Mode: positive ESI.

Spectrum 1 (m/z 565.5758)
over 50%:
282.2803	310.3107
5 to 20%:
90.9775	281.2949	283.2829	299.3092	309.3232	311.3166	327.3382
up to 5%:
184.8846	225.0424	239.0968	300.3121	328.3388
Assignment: Best ion formula, uncertain: C36H73N2O2+. This scan alone may not settle the call. (p = 0.50). Eluted at 9.7 min.
Candidates for C36H72N2O2 [M+H]+, with the chance of each: N-[2-(hexadecanoylamino)ethyl]octadecanamide, CCCCCCCCCCCCCCCCCC(=O)NCCNC(=O)CCCCCCCCCCCCCCC (32%) | none of these (68%)
Peak formulas, by exact mass: 327.3382 C20H43N2O+ | 310.3107 C20H40NO+ | 309.3232 C20H41N2+ | 282.2803 C18H36NO+ | 281.2949 C18H37N2+

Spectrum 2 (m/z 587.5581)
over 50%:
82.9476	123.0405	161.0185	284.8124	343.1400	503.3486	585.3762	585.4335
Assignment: The ion is C36H72N2NaO2+. Another ion of the same compound would help confirm this. Eluted at 9.7 min.

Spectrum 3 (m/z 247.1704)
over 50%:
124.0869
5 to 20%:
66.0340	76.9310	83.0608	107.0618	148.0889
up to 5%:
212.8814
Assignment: Best ion formula, uncertain: C12H19N6+. (p = 0.74). Eluted at 9.8 min.
Peak formulas, by exact mass: 124.0869 C6H10N3+ (C6H9N3 lost) | 83.0608 C4H7N2+ (C8H12N4 lost) | 66.0340 C4H4N+ (C8H15N5 lost)

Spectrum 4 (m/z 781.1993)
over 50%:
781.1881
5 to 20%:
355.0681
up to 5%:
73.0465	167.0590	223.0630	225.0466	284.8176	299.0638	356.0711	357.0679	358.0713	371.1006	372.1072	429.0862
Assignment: Likely siloxane background ion. This scan alone may not settle the call. (p = 0.93). Eluted at 10.0 min.

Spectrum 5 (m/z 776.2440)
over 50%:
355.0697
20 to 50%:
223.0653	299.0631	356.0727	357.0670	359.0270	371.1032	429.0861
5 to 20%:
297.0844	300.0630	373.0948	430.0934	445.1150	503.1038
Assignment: Likely siloxane background ion. (p = 0.95). Eluted at 10.0 min.

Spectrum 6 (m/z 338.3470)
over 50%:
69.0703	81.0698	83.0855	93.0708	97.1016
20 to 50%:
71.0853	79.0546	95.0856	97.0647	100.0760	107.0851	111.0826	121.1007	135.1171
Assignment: Best ion formula, uncertain: C22H44NO+. This scan alone may not settle the call. (p = 0.67). Eluted at 10.3 min.
Peak formulas, by exact mass: 135.1171 C10H15+ | 121.1007 C9H13+ | 107.0851 C8H11+ | 100.0760 C5H10NO+ | 97.1016 C7H13+ | 97.0647 C6H9O+ | 95.0856 C7H11+ | 93.0708 C7H9+ | 83.0855 C6H11+ | 81.0698 C6H9+ | 79.0546 C6H7+ | 71.0853 C5H11+ | 69.0703 C5H9+

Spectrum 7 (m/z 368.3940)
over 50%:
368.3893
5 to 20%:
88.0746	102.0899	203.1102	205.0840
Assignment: Best ion formula, uncertain: C24H50NO+. This scan alone may not settle the call. (p = 0.65). Eluted at 10.4 min.
Peak formulas, by exact mass: 368.3893 C24H50NO+ (precursor) | 102.0899 C5H12NO+ | 88.0746 C4H10NO+

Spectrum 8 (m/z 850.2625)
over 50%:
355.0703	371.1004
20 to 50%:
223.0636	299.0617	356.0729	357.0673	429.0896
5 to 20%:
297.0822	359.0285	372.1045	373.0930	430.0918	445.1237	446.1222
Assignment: Likely siloxane background ion. (p = 0.95). Eluted at 10.4 min.

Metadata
Organism or sample type: Homo sapiens
Acquired on: maXis
Preparation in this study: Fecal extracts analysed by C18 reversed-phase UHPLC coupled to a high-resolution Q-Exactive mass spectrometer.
Material: feces
Clinical group: healthy
Project: IBD Severity Part 2 Human Samples
Keywords: Human, IBD, Fecal, Serum
